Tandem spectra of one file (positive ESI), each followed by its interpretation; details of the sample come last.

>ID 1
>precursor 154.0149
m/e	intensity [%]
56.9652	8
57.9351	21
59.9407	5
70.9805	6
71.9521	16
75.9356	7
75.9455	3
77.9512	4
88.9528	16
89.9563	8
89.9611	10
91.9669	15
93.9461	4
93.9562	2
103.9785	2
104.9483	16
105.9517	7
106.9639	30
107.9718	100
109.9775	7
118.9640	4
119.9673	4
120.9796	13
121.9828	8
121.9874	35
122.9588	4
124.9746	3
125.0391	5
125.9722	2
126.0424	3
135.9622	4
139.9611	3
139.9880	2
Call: Likely inorganic or metal-containing ion. Eluted at 24.8 min.

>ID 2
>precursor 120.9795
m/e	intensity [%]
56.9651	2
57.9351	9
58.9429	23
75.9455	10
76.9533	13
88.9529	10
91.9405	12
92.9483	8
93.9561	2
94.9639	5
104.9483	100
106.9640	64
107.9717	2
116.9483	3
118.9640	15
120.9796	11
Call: Likely inorganic or metal-containing ion. Eluted at 24.8 min.

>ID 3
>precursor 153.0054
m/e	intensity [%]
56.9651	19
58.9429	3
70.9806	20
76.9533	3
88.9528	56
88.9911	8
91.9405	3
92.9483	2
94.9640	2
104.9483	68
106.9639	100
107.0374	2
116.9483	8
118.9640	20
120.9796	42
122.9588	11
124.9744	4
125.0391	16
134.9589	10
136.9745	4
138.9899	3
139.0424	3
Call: Likely inorganic or metal-containing ion. Eluted at 24.8 min.

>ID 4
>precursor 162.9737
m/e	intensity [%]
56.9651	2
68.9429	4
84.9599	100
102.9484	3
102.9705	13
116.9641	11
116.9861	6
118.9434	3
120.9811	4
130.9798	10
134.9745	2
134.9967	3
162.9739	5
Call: Likely inorganic or metal-containing ion. Eluted at 24.8 min.

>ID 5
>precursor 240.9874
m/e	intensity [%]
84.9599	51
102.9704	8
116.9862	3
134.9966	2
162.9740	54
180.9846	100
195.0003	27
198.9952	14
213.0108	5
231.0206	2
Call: Likely inorganic or metal-containing ion. Eluted at 24.8 min.

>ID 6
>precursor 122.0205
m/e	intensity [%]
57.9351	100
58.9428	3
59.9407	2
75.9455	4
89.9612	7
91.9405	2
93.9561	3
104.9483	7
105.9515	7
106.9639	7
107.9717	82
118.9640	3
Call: Likely inorganic or metal-containing ion. Eluted at 24.8 min.

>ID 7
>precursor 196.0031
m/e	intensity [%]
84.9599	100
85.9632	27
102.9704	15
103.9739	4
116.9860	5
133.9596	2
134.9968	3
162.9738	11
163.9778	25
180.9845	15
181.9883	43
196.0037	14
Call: Likely inorganic or metal-containing ion. Eluted at 24.8 min.

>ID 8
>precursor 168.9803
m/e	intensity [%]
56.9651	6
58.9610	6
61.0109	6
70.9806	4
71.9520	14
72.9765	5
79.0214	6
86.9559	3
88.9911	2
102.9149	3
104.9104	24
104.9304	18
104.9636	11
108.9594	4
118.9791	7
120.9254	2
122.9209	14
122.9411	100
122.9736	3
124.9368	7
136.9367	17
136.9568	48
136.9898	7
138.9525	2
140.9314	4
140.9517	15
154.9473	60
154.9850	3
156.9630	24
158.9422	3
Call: Likely inorganic or metal-containing ion. Eluted at 24.8 min.

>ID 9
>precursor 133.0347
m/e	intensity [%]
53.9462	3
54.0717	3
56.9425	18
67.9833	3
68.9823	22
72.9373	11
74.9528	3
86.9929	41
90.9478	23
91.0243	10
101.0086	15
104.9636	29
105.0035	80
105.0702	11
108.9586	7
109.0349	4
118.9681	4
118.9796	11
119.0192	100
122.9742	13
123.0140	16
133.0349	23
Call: Likely magnesium adduct ion: MgC3H9O4+. Eluted at 24.8 min.

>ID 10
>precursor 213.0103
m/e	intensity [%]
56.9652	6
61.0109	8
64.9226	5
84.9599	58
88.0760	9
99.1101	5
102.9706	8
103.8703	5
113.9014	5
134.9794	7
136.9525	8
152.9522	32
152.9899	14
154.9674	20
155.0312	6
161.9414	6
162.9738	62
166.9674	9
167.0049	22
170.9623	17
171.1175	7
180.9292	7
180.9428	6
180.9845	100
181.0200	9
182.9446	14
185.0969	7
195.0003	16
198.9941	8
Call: Likely inorganic or metal-containing ion. This scan alone may not settle the call. Eluted at 24.8 min.

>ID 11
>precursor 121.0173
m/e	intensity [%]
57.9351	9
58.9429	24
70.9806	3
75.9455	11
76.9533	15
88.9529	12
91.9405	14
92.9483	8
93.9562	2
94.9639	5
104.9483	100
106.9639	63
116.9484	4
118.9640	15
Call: Likely inorganic or metal-containing ion. Eluted at 24.8 min.

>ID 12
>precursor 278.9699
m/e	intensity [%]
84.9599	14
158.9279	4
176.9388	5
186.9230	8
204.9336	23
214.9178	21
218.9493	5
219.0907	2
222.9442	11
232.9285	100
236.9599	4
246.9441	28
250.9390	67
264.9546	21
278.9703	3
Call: Likely inorganic or metal-containing ion. Eluted at 24.8 min.

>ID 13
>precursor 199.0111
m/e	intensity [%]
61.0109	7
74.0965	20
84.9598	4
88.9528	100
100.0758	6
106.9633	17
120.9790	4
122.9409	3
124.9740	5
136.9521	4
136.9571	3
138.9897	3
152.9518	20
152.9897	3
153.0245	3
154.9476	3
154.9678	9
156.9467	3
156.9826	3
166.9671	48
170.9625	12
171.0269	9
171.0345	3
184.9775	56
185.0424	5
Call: Likely inorganic or metal-containing ion. This scan alone may not settle the call. Eluted at 24.9 min.

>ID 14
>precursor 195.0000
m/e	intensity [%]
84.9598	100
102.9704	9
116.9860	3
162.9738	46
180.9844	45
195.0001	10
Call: Likely inorganic or metal-containing ion. Eluted at 24.9 min.

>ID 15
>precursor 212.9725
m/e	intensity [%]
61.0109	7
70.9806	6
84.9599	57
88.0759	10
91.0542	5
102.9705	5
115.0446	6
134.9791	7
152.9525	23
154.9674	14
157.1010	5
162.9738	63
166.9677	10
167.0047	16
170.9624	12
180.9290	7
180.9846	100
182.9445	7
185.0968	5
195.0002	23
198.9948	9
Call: Likely inorganic or metal-containing ion. Eluted at 24.9 min.

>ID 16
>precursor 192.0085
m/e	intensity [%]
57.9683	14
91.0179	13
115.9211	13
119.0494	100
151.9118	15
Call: Likely inorganic or metal-containing ion. This scan alone may not settle the call. Eluted at 24.9 min.

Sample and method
Mass spectrometer: Q Exactive HF
Sample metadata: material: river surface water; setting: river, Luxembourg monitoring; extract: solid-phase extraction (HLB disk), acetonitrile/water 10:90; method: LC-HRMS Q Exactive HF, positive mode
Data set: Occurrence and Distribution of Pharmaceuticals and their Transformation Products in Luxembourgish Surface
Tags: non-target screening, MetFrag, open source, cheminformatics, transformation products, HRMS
